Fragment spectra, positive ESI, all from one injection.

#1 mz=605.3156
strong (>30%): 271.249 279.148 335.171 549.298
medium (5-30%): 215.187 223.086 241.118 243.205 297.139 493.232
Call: Composition C33H51O6P2+; not identified further. This scan alone may not settle the call. Much of the strong signal is not assigned to this ion. Eluted at 20.4 min.

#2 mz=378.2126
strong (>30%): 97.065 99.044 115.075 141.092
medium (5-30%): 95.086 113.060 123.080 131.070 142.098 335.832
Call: Tentative composition C17H32NO8+. This spectrum alone may not be enough to confirm it. Estimated probability 0.63. Eluted at 18.1 min.
Annotated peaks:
  141.092 = C8H13O2+
  131.070 = C6H11O3+
  123.080 = C8H11O+
  115.075 = C6H11O2+
  113.060 = C6H9O2+
  99.044 = C5H7O2+
  97.065 = C6H9O+
  95.086 = C7H11+

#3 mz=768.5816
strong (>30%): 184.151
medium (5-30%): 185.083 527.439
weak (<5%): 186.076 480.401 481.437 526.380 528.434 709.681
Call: Tentative composition C44H81NO7P+. The selected precursor is its M+2 isotope peak. Eluted at 19.6 min.

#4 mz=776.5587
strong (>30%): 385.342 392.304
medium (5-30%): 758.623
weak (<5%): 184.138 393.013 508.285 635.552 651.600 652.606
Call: Tentatively the lipid PE 40:5 (C45H80NO8P, [M+H-H2O]+). Estimated probability 0.63. Eluted at 21.5 min.
Annotated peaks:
  635.552 = C40H76O3P+

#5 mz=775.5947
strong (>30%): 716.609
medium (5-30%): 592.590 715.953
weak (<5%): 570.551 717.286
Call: Tentative composition C42H84N2O8P+. Eluted at 19.3 min.

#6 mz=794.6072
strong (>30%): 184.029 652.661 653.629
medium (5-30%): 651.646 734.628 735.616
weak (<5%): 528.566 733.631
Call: Tentative composition C46H85NO7P+. This scan alone may not settle the call. Eluted at 20.7 min.

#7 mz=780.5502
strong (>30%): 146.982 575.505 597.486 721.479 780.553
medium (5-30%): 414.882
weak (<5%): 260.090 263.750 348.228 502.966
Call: C42H80NNaO8P+; most likely C42H80NO8P as [M+Na]+. No structure assigned. Estimated probability 0.82. Eluted at 18.9 min.
Annotated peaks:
  780.553 = precursor
  721.479 = C39H71NaO8P+ (C3H9N lost)
  575.505 = C37H67O4+
  348.228 = C15H36NNaO4P+
  146.982 = C2H5NaO4P+

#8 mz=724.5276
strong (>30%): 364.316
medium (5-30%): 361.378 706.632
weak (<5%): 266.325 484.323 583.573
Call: Tentative composition C41H75NO7P+. This scan alone may not settle the call. Eluted at 20.2 min.

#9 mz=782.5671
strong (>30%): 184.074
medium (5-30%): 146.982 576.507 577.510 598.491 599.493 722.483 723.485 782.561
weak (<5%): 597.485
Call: Tentative composition C42H82NNaO8P+. Class: Glycerophospholipids. Estimated probability 0.64. Eluted at 19.1 min.
Annotated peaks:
  782.561 = precursor
  146.982 = C2H5NaO4P+

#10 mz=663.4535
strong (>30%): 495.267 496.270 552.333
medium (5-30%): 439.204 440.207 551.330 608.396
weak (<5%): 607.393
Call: [M+H]+ of C42H63O4P, probably Tris(2,4-di-tert-butylphenyl)phosphate, CC(C)(C)c1ccc(OP(=O)(Oc2ccc(C(C)(C)C)cc2C(C)(C)C)Oc2ccc(C(C)(C)C)cc2C(C)(C)C)c(C(C)(C)C)c1. Eluted at 21.1 min.

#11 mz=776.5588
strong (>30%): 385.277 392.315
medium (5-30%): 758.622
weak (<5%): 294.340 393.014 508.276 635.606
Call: Tentative composition C45H79NO7P+. This scan alone may not settle the call. Estimated probability 0.79. Eluted at 21.6 min.
Annotated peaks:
  392.315 = C24H42NO3+
  385.277 = C28H35N+•

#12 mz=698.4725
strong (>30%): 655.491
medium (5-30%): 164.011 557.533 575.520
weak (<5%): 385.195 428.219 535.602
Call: Composition C36H70NNaO8P+; not identified further. This scan alone may not settle the call. Much of the strong signal is not assigned to this ion. Eluted at 18.1 min.

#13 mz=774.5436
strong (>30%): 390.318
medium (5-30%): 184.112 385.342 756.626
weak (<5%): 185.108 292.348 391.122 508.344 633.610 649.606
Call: Tentative composition C45H77NO7P+. This scan alone may not settle the call. Eluted at 19.8 min.

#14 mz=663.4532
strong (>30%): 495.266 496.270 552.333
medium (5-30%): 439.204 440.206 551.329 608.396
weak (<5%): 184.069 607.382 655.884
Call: [M+H]+ of C42H63O4P, probably Tris(2,4-di-tert-butylphenyl)phosphate, CC(C)(C)c1ccc(OP(=O)(Oc2ccc(C(C)(C)C)cc2C(C)(C)C)Oc2ccc(C(C)(C)C)cc2C(C)(C)C)c(C(C)(C)C)c1. Eluted at 21.3 min.

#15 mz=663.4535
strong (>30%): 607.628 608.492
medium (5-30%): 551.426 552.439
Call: Composition C42H64O4P+; not identified further. This scan alone may not settle the call. Much of the strong signal is not assigned to this ion. Eluted at 21.1 min.

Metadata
Organism or sample type: Homo sapiens
Mass spectrometer: LTQ Velos ETD
Material: blood plasma
Clinical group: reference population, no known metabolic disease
Method: LC-MS/MS lipidomics positive mode
Study: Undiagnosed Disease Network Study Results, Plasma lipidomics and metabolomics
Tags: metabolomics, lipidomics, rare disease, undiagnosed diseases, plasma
